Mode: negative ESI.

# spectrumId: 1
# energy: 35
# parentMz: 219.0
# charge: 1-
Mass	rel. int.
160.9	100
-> Composition C8H5Cl2O3-; not identified further. A better scan would help confirm this. Eluted at 1347 s.

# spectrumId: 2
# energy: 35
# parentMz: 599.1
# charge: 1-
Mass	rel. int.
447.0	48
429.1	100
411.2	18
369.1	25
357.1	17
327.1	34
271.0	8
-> Tentative composition C28H23O15-. Eluted at 1370 s.

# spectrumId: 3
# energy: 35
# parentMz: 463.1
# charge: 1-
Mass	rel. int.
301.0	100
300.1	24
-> Likely formula C21H20O12 ([M-H]-, ion C21H19O12-). Eluted at 1355 s.

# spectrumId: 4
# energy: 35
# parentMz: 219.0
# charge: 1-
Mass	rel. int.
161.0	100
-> Composition C8H5Cl2O3-; not identified further. A better scan would help confirm this. Eluted at 1371 s.

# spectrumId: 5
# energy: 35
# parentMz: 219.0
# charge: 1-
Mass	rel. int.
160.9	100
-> Tentative composition C8H5Cl2O3-. A better scan would help confirm this. Eluted at 1369 s.

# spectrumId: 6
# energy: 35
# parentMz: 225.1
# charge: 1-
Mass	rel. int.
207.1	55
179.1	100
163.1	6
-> Tentative composition C7H13O8-. This ion alone may not settle the call. Eluted at 1369 s.

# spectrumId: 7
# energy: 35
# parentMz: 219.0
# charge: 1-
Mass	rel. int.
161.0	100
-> Composition C8H5Cl2O3-; not identified further. Eluted at 1363 s.

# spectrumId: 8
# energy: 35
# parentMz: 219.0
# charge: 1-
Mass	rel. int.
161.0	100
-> Composition C8H5Cl2O3-; not identified further. A better scan would help confirm this. Eluted at 1364 s.

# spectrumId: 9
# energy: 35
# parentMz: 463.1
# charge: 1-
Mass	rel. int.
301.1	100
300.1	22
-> Tentative composition C21H19O12-. A better scan would help confirm this. Eluted at 1352 s.

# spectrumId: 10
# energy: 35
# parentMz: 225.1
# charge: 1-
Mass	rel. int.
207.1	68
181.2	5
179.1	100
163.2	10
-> Tentative composition C7H13O8-. Eluted at 1366 s.

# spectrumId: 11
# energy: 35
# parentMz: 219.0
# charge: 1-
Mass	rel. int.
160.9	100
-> Composition C8H5Cl2O3-; not identified further. A better scan would help confirm this. Eluted at 1366 s.

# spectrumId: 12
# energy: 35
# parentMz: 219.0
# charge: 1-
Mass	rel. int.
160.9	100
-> Tentative composition C8H5Cl2O3-. A better scan would help confirm this. Eluted at 1359 s.

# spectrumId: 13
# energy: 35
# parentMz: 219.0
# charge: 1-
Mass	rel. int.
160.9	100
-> Tentative composition C8H5Cl2O3-. A better scan would help confirm this. Eluted at 1367 s.

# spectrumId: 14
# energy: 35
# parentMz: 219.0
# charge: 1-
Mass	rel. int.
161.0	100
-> Tentative composition C8H5Cl2O3-. Eluted at 1361 s.

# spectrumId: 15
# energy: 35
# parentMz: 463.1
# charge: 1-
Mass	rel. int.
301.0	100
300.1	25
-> Tentative composition C21H19O12-. A better scan would help confirm this. Eluted at 1356 s.
Candidates for C21H20O12 [M-H]-, with the chance of each: Isoquercitroside, O=c1c(OC2OC(C(O)CO)C(O)C2O)c(-c2ccc(O)c(O)c2)oc2cc(O)cc(O)c12, p=0.21; Spiraeoside, O=c1c(O)c(-c2ccc(OC3OC(CO)C(O)C(O)C3O)c(O)c2)oc2cc(O)cc(O)c12, p=0.03; none of these, p=0.76

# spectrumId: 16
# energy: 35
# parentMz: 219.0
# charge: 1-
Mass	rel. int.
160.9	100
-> Tentative composition C8H5Cl2O3-. A better scan would help confirm this. Eluted at 1356 s.

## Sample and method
Listed for the study as a whole: Jatropha curcas, blank sample
Acquired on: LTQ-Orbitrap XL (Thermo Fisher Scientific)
Sample: isolate: KDRI2022_SE15_JC0001; tissue: fruit; organism: Jatropha curcas; dev stage: stage 1 (female flower-buds)
Project: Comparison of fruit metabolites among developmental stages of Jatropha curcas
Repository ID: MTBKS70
